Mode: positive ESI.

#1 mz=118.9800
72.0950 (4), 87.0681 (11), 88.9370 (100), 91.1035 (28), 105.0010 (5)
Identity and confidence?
Reads as inorganic or metal-containing ion. This scan alone may not settle the call. Confidence 0.78. Elutes at 10.9 min.

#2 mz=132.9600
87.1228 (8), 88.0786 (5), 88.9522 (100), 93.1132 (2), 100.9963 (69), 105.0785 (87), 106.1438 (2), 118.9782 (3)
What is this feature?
Reads as inorganic or metal-containing ion. This scan alone may not settle the call. Confidence 0.78. Elutes at 10.9 min.

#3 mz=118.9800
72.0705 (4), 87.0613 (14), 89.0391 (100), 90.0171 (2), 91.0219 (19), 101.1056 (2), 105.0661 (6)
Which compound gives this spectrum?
Reads as inorganic or metal-containing ion. This scan alone may not settle the call. Confidence 0.78. Elutes at 10.9 min.

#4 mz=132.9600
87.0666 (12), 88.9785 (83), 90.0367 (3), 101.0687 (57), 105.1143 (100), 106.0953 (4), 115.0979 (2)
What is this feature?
Reads as inorganic or metal-containing ion. This scan alone may not settle the call. Confidence 0.78. Elutes at 10.9 min.

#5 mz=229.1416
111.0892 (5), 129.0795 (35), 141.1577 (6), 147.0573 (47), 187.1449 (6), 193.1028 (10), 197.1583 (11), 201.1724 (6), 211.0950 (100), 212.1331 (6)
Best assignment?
Best ion formula, uncertain: C12H21O4+. This scan alone may not settle the call. Much of the strong signal is not assigned to this ion. Elutes at 10.9 min.

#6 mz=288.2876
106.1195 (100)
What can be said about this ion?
Best ion formula, uncertain: C17H38NO2+. Much of the strong signal is not assigned to this ion. Elutes at 10.9 min.

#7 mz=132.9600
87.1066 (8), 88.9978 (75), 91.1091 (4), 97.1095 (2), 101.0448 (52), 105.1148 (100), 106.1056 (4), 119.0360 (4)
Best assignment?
Reads as inorganic or metal-containing ion. This scan alone may not settle the call. Confidence 0.78. Elutes at 10.9 min.

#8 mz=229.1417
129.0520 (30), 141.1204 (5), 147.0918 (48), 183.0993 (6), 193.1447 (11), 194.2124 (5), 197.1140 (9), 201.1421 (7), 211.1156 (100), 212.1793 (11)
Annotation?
Best ion formula, uncertain: C12H21O4+. This scan alone may not settle the call. Much of the strong signal is not assigned to this ion. Elutes at 10.9 min.

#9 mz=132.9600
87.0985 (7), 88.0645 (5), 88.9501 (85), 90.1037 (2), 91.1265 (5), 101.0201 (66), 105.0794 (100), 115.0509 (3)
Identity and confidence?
Reads as inorganic or metal-containing ion. This scan alone may not settle the call. Confidence 0.78. Elutes at 11.0 min.

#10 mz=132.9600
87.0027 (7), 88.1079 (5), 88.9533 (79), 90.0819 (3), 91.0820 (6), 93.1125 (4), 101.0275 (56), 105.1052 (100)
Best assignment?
Reads as inorganic or metal-containing ion. This scan alone may not settle the call. Confidence 0.78. Elutes at 11.0 min.

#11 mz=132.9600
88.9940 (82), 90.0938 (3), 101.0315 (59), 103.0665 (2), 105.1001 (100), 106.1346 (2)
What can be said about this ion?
Reads as inorganic or metal-containing ion. This scan alone may not settle the call. Confidence 0.78. Elutes at 11.0 min.

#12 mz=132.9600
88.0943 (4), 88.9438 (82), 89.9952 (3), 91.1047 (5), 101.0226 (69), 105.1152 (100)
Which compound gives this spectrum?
Reads as inorganic or metal-containing ion. This scan alone may not settle the call. Confidence 0.78. Elutes at 11.0 min.

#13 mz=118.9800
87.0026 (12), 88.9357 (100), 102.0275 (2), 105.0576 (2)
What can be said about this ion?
Reads as inorganic or metal-containing ion. This scan alone may not settle the call. Confidence 0.78. Elutes at 11.0 min.

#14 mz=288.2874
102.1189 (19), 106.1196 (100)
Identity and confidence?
Best ion formula, uncertain: C17H38NO2+. This scan alone may not settle the call. Much of the strong signal is not assigned to this ion. Elutes at 11.0 min.

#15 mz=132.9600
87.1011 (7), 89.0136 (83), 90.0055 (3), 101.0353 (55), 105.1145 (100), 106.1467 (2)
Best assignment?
Reads as inorganic or metal-containing ion. This scan alone may not settle the call. Confidence 0.78. Elutes at 11.0 min.

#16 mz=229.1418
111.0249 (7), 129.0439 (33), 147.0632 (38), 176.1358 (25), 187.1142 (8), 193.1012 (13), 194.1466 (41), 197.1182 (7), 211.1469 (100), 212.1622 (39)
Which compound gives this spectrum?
Best ion formula, uncertain: C12H21O4+. This scan alone may not settle the call. Much of the strong signal is not assigned to this ion. Elutes at 11.0 min.

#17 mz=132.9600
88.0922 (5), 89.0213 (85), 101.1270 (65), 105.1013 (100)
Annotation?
Reads as inorganic or metal-containing ion. This scan alone may not settle the call. Confidence 0.78. Elutes at 11.0 min.

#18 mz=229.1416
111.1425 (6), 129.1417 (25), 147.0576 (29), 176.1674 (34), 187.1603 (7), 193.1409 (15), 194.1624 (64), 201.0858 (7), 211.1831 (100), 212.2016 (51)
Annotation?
Best ion formula, uncertain: C12H21O4+. This scan alone may not settle the call. Much of the strong signal is not assigned to this ion. Elutes at 11.0 min.

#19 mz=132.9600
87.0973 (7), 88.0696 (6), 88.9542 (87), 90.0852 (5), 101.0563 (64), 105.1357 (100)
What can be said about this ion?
Reads as inorganic or metal-containing ion. This scan alone may not settle the call. Confidence 0.78. Elutes at 11.1 min.

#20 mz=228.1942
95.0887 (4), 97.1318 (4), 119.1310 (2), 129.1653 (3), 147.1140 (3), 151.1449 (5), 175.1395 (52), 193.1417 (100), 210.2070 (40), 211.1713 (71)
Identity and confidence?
Best ion formula, uncertain: C13H26NO2+. This scan alone may not settle the call. Much of the strong signal is not assigned to this ion. Elutes at 11.1 min.

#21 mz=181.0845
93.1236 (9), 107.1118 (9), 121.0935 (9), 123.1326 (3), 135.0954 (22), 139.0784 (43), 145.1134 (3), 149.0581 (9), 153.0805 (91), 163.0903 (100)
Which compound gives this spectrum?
Best ion formula, uncertain: C10H13O3+. This scan alone may not settle the call. Much of the strong signal is not assigned to this ion. Elutes at 11.1 min.

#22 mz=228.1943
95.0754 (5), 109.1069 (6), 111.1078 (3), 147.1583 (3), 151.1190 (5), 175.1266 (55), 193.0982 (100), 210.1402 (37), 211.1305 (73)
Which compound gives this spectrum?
Best ion formula, uncertain: C13H26NO2+. This scan alone may not settle the call. Much of the strong signal is not assigned to this ion. Elutes at 11.1 min.

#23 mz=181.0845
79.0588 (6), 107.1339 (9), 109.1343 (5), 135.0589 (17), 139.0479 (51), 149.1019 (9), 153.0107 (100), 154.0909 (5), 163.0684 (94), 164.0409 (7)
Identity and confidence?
Best ion formula, uncertain: C10H13O3+. This scan alone may not settle the call. Much of the strong signal is not assigned to this ion. Elutes at 11.1 min.

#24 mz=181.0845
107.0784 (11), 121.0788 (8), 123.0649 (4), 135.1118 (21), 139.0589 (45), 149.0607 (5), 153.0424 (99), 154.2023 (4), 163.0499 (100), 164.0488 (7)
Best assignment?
Best ion formula, uncertain: C10H13O3+. This scan alone may not settle the call. Much of the strong signal is not assigned to this ion. Elutes at 11.1 min.

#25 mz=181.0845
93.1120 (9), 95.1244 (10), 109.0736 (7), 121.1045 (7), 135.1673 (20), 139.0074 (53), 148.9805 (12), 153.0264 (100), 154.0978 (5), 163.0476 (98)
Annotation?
Best ion formula, uncertain: C10H13O3+. This scan alone may not settle the call. Much of the strong signal is not assigned to this ion. Elutes at 11.1 min.

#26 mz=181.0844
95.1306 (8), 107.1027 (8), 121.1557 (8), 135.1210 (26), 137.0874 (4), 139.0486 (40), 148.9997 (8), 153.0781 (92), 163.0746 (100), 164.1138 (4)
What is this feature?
Best ion formula, uncertain: C10H13O3+. This scan alone may not settle the call. Much of the strong signal is not assigned to this ion. Elutes at 11.1 min.

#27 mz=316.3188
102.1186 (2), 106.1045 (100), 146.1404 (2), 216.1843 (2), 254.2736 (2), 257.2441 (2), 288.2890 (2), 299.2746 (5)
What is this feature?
Best ion formula, uncertain: C19H42NO2+. This scan alone may not settle the call. Much of the strong signal is not assigned to this ion. Elutes at 11.1 min.

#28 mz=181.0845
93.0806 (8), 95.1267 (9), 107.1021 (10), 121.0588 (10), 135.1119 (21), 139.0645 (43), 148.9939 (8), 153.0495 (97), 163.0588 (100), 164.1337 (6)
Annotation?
Best ion formula, uncertain: C10H13O3+. This scan alone may not settle the call. Much of the strong signal is not assigned to this ion. Elutes at 11.2 min.

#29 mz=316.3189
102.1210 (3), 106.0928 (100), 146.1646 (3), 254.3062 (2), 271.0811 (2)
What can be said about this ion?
Best ion formula, uncertain: C19H42NO2+. This scan alone may not settle the call. Much of the strong signal is not assigned to this ion. Elutes at 11.2 min.

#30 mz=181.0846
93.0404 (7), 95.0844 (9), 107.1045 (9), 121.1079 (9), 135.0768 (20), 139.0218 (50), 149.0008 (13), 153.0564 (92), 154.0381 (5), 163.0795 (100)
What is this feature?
Best ion formula, uncertain: C10H13O3+. This scan alone may not settle the call. Much of the strong signal is not assigned to this ion. Elutes at 11.2 min.

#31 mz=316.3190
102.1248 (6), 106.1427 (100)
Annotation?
Best ion formula, uncertain: C19H42NO2+. This scan alone may not settle the call. Much of the strong signal is not assigned to this ion. Elutes at 11.2 min.

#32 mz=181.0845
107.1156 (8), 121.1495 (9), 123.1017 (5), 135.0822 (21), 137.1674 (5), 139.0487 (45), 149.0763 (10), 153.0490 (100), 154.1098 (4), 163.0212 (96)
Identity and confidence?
Best ion formula, uncertain: C10H13O3+. This scan alone may not settle the call. Much of the strong signal is not assigned to this ion. Elutes at 11.2 min.

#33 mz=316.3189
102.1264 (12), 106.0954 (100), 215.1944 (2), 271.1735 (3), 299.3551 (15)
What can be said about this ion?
Best ion formula, uncertain: C19H42NO2+. This scan alone may not settle the call. Much of the strong signal is not assigned to this ion. Elutes at 11.2 min.

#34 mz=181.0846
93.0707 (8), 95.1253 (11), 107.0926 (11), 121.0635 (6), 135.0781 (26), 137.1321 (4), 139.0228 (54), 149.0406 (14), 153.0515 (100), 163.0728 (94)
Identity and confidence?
Best ion formula, uncertain: C10H13O3+. This scan alone may not settle the call. Much of the strong signal is not assigned to this ion. Elutes at 11.2 min.

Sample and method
Organism: Homo sapiens
Acquired on: LTQ Orbitrap Velos (Thermo Scientific)
Preparation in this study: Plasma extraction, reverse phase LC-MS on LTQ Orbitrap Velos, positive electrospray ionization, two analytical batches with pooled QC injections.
Material: maternal plasma
Study: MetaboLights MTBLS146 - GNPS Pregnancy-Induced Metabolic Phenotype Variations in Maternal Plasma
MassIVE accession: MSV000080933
